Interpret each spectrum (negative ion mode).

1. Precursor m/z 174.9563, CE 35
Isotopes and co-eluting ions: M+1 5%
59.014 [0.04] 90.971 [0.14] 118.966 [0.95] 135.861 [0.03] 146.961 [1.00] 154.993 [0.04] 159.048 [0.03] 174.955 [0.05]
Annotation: Reads as calcium adduct ion (CaC3H3O6-). (p = 0.89). It comes off at 335 s.

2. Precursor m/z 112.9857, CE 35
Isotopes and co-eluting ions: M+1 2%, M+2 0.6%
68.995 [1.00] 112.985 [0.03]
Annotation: [M-H]- of C2HF3O2, probably Trifluoroacetic acid, O=C(O)C(F)(F)F. Class: Carboxylic acids and derivatives. This scan alone may not settle the call. (p = 0.77). It comes off at 336 s.
Assigned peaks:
68.995 CF3- (CO2 lost)
112.985 C2F3O2- precursor
Ranked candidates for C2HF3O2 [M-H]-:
Trifluoroacetic acid, O=C(O)C(F)(F)F, p=0.77
none of these, p=0.23

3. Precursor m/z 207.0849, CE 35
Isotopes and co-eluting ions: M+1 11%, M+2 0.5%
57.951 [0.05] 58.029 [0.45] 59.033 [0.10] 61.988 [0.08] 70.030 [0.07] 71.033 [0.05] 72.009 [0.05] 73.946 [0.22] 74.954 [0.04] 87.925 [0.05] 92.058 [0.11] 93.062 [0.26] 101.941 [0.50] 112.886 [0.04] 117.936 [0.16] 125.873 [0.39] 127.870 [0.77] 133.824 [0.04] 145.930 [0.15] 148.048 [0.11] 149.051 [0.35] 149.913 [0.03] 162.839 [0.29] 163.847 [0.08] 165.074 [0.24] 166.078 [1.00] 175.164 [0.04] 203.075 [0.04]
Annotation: Mass differences fit C2H2O to 165.074. No confident formula. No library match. It comes off at 336 s.

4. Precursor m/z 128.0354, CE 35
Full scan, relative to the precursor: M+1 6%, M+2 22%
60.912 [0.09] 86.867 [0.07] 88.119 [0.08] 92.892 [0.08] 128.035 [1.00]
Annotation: Tentative composition C5H6NO3-. It comes off at 337 s.

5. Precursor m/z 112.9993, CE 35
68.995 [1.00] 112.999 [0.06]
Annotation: Ion formula C3HN2O3-; adduct and structure open. Much of the strong signal is not assigned to this ion. The spectrum may be mixed. It comes off at 338 s.

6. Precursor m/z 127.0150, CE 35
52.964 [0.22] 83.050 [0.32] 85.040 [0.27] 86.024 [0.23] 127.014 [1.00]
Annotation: Tentative composition C4H3N2O3-. The spectrum may be mixed. It comes off at 338 s.

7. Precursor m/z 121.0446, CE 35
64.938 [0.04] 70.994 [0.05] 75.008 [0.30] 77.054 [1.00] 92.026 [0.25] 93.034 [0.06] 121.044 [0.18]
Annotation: Mass differences fit CO2 to 77.054. No confident formula. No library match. The spectrum may be mixed. It comes off at 338 s.

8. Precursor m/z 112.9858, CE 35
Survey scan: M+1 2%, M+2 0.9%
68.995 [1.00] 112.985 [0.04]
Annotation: [M-H]- of C2HF3O2, probably Trifluoroacetic acid, O=C(O)C(F)(F)F. Class: Carboxylic acids and derivatives. This scan alone may not settle the call. (p = 0.77). It comes off at 339 s.
Assigned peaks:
68.995 CF3- (CO2 lost)
112.985 C2F3O2- precursor
Ranked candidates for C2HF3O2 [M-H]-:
Trifluoroacetic acid, O=C(O)C(F)(F)F, p=0.77
none of these, p=0.23

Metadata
Organism or sample type: Homo sapiens
Acquired on: Thermo Orbitrap Fusion Lumos Tribrid
Study design: Pre-infusion CD19 CAR-T cell products from leukemia patients were profiled by untargeted metabolomics. The design compares products from patients with long-term versus short-term clinical response.
Clinical group: leukemia
Material: pre-infusion CD19 CAR-T cells
Method: reversed-phase negative mode
Run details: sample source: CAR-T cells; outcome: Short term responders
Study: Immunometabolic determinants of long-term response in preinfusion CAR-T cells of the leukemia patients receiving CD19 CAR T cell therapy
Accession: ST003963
